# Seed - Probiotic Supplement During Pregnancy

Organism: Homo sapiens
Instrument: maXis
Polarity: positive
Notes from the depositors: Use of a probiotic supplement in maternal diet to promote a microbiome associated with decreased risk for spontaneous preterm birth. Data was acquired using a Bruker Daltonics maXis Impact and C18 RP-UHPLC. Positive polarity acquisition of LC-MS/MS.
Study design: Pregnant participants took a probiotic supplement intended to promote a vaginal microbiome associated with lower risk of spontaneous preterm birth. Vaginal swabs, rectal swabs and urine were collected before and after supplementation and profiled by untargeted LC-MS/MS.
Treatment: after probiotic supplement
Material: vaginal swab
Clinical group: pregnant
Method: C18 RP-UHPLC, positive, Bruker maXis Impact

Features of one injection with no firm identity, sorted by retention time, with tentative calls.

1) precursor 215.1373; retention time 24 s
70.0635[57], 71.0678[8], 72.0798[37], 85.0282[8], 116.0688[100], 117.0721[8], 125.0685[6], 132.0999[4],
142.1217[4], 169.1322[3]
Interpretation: Likely Valylproline, CC(C)C(N)C(=O)N1CCCC1C(=O)O or a close isomer (C10H18N2O3, [M+H]+). Likely class: Carboxylic acids and derivatives.
Annotated peaks: 70.0635 C4H8N+ (loss of C6H11NO3) | 72.0798 C4H10N+ (loss of C6H9NO3) | 85.0282 C4H5O2+ (loss of C6H14N2O) | 116.0688 C5H10NO2+ (loss of C5H9NO) | 125.0685 C6H9N2O+ (loss of C4H10O2) | 142.1217 C8H16NO+ (loss of C2H3NO2)
Chance of each structure for C10H18N2O3 [M+H]+: Valylproline, CC(C)C(N)C(=O)N1CCCC1C(=O)O, p=75% | none of these, p=25%

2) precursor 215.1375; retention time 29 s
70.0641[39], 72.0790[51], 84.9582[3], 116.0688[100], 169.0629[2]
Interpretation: Likely Valylproline, CC(C)C(N)C(=O)N1CCCC1C(=O)O or a close isomer (C10H18N2O3, [M+H]+). Likely class: Carboxylic acids and derivatives.
Annotated peaks: 70.0641 C4H8N+ (loss of C6H11NO3) | 72.0790 C4H10N+ (loss of C6H9NO3) | 116.0688 C5H10NO2+ (loss of C5H9NO)
Chance of each structure for C10H18N2O3 [M+H]+: Valylproline, CC(C)C(N)C(=O)N1CCCC1C(=O)O, p=76% | none of these, p=24%

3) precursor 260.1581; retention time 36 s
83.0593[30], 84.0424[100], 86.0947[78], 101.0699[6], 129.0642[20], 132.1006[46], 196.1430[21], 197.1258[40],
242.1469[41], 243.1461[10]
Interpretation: Tentatively Gln-Leu, CC(C)CC(NC(=O)C(N)CCC(N)=O)C(=O)O or a related isomer (C11H21N3O4, [M+H]+). Likely class: Carboxylic acids and derivatives.
Annotated peaks: 83.0593 C4H7N2+ (loss of C7H15NO4) | 84.0424 C4H6NO+ (loss of C7H16N2O3) | 86.0947 C5H12N+ (loss of C6H10N2O4) | 101.0699 C4H9N2O+ (loss of C7H13NO3) | 129.0642 C5H9N2O2+ (loss of C6H13NO2) | 132.1006 C6H14NO2+ (loss of C5H8N2O2) | 196.1430 C10H18N3O+ (loss of CH2O2 + H2O) | 197.1258 C10H17N2O2+ (loss of CH5NO2) | 242.1469 C11H20N3O3+ (loss of H2O)
Chance of each structure for C11H21N3O4 [M+H]+: Gln-Leu, CC(C)CC(NC(=O)C(N)CCC(N)=O)C(=O)O, p=55% | Gln-Ile, CCC(C)C(NC(=O)C(N)CCC(N)=O)C(=O)O, p=5% | none of these, p=40%

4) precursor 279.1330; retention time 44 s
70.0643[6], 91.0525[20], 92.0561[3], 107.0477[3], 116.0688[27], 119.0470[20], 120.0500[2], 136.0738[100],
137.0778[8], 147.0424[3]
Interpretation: Likely tyrosyl-proline, NC(Cc1ccc(O)cc1)C(=O)N1CCCC1C(=O)O or a close isomer (C14H18N2O4, [M+H]+). Likely class: Carboxylic acids and derivatives.
Annotated peaks: 70.0643 C4H8N+ | 91.0525 C7H7+ (loss of C7H12N2O4) | 116.0688 C5H10NO2+ (loss of C9H9NO2) | 119.0470 C8H7O+ (loss of C6H12N2O3) | 136.0738 C8H10NO+ (loss of C6H9NO3)
Chance of each structure for C14H18N2O4 [M+H]+: tyrosyl-proline, NC(Cc1ccc(O)cc1)C(=O)N1CCCC1C(=O)O, p=77% | none of these, p=23%

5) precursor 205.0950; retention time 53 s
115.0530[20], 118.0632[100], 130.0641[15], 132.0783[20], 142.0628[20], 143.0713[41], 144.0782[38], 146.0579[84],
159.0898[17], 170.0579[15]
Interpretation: Likely Tryptophan, NC(Cc1c[nH]c2ccccc12)C(=O)O (C11H12N2O2, [M+H]+). Likely class: Indoles and derivatives.
Annotated peaks: 115.0530 C9H7+ (loss of C2H6N2O2) | 118.0632 C8H8N+ (loss of C3H5NO2) | 130.0641 C9H8N+ indolylmethyl (quinolinium) | 132.0783 C9H10N+ (loss of C2H3NO2) | 142.0628 C10H8N+ (loss of CH5NO2) | 144.0782 C10H10N+ (loss of CH3NO2) | 146.0579 C9H8NO+ (loss of C2H5NO) | 159.0898 C10H11N2+ tryptophan immonium | 170.0579 C11H8NO+ (loss of H2O + NH3)
Chance of each structure for C11H12N2O2 [M+H]+: Tryptophan, NC(Cc1c[nH]c2ccccc12)C(=O)O, p=72% | none of these, p=28%

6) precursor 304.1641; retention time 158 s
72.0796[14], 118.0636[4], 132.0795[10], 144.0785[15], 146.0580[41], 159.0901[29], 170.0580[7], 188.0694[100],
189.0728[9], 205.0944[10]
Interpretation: Tentatively Val-trp, CC(C)C(N)C(=O)NC(Cc1c[nH]c2ccccc12)C(=O)O or a related isomer (C16H21N3O3, [M+H]+). Likely class: Carboxylic acids and derivatives.
Annotated peaks: 72.0796 C4H10N+ | 118.0636 C8H8N+ (loss of C8H14N2O3) | 132.0795 C9H10N+ (loss of C7H12N2O3) | 144.0785 C10H10N+ (loss of C6H12N2O3) | 146.0580 C9H8NO+ (loss of C7H14N2O2) | 159.0901 C10H11N2+ (loss of C6H11NO3) | 170.0580 C11H8NO+ (loss of C5H14N2O2) | 188.0694 C11H10NO2+ (loss of C5H12N2O) | 205.0944 C11H13N2O2+ (loss of C5H9NO)
Chance of each structure for C16H21N3O3 [M+H]+: Val-trp, CC(C)C(N)C(=O)NC(Cc1c[nH]c2ccccc12)C(=O)O, p=63% | 2-(2-aminopentanoylamino)-3-(1H-indol-3-yl)propanoic acid, CCCC(N)C(=O)NC(Cc1c[nH]c2ccccc12)C(=O)O, p=7% | tryptophylvaline, CC(C)C(NC(=O)C(N)Cc1c[nH]c2ccccc12)C(=O)O, p=4% | none of these, p=26%

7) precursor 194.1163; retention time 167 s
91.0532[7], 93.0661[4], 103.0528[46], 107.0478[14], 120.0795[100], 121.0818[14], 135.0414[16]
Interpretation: [M+H]+ of C11H15NO2; best candidate, uncertain: Ethyl L-phenylalanate, CCOC(=O)C(N)Cc1ccccc1. Likely class: Carboxylic acids and derivatives.
Annotated peaks: 91.0532 C7H7+ (loss of C4H9NO2) | 103.0528 C8H7+ (loss of C3H9NO2) | 107.0478 C7H7O+ (loss of C4H9NO) | 120.0795 C8H10N+ (loss of C3H6O2) | 135.0414 C8H7O2+ (loss of C3H9N)
Chance of each structure for C11H15NO2 [M+H]+: Ethyl L-phenylalanate, CCOC(=O)C(N)Cc1ccccc1, p=63% | none of these, p=37%

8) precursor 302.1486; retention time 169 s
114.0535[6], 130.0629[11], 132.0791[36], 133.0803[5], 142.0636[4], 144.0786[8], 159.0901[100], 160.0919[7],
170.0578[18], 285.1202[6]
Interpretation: Likely trp-pro, NC(Cc1c[nH]c2ccccc12)C(=O)N1CCCC1C(=O)O or a close isomer (C16H19N3O3, [M+H]+). Likely class: Carboxylic acids and derivatives.
Annotated peaks: 114.0535 C5H8NO2+ (loss of C11H12N2O) | 130.0629 C9H8N+ (loss of C7H12N2O3) | 132.0791 C9H10N+ (loss of C7H10N2O3) | 142.0636 C10H8N+ (loss of C6H12N2O3) | 144.0786 C10H10N+ (loss of C6H10N2O3) | 159.0901 C10H11N2+ (loss of C6H9NO3) | 170.0578 C11H8NO+ (loss of C5H12N2O2) | 285.1202 C16H17N2O3+ (loss of NH3)
Chance of each structure for C16H19N3O3 [M+H]+: trp-pro, NC(Cc1c[nH]c2ccccc12)C(=O)N1CCCC1C(=O)O, p=83% | none of these, p=17%

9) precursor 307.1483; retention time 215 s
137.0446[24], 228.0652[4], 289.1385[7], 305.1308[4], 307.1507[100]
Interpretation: Best ion formula, uncertain: C15H24NaO5+. This scan alone may not settle the call.
Annotated peaks: 137.0446 C4H9O5+ (loss of C11H15Na) | 289.1385 C15H22NaO4+ (loss of H2O) | 307.1507 precursor

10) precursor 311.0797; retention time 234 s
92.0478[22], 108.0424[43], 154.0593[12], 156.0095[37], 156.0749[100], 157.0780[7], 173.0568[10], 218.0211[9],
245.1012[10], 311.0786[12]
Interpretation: Likely Sulfadimethoxine, COc1cc(NS(=O)(=O)c2ccc(N)cc2)nc(OC)n1 (C12H14N4O4S, [M+H]+). Likely class: Benzene and substituted derivatives.
Annotated peaks: 92.0478 C6H6N+ | 108.0424 C6H6NO+ | 154.0593 C6H8N3O2+ (loss of C6H7NO2S) | 156.0095 C6H6NO2S+ (loss of C6H9N3O2) | 156.0749 C6H10N3O2+ (loss of C6H5NO2S) | 218.0211 C6H8N3O4S+ (loss of C6H7N) | 245.1012 C12H13N4O2+ (loss of H2O2S) | 311.0786 precursor
Chance of each structure for C12H14N4O4S [M+H]+: Sulfadimethoxine, COc1cc(NS(=O)(=O)c2ccc(N)cc2)nc(OC)n1, p=79% | sulphamoprine, COc1cc(OC)nc(NS(=O)(=O)c2ccc(N)cc2)n1, p=9% | Sulfadoxine, COc1ncnc(NS(=O)(=O)c2ccc(N)cc2)c1OC, p=5% | none of these, p=7%

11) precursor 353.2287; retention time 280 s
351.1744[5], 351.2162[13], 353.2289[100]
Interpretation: Best ion formula, uncertain: C18H34NaO5+. This scan alone may not settle the call.

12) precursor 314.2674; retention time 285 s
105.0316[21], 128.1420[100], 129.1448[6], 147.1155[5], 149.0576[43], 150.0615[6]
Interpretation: Composition C18H36NO3+; not identified further. This scan alone may not settle the call.
Annotated peaks: 105.0316 C7H5O+ | 147.1155 C11H15+ (loss of C7H21NO3)

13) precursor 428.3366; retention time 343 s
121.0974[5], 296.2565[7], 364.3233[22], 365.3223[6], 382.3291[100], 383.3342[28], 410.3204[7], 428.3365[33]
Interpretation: C24H46NO5+; most likely C24H45NO5 as [M+H]+. No structure assigned.
Annotated peaks: 296.2565 C18H34NO2+ (loss of C6H12O3) | 382.3291 C23H44NO3+ (loss of CH2O2) | 410.3204 C24H44NO4+ (loss of H2O) | 428.3365 precursor
Chance of each structure for C24H45NO5 [M+H]+: CCC(C)C(NC(=O)CCCCCCCCCCCCCCCCC(=O)O)C(=O)O (in silico), p=10% | CC(C)CC(NC(=O)CCCCCCCCCCCCCCCCC(=O)O)C(=O)O (in silico), p=4% | none of these, p=86%

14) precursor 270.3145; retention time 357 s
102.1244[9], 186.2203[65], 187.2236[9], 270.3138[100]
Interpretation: Best ion formula, uncertain: C18H40N+.
Annotated peaks: 186.2203 C12H28N+ (loss of C6H12) | 270.3138 precursor

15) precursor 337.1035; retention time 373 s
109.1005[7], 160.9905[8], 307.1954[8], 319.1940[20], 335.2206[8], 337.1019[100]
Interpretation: Composition C18H18NaO5+; not identified further. This scan alone may not settle the call.
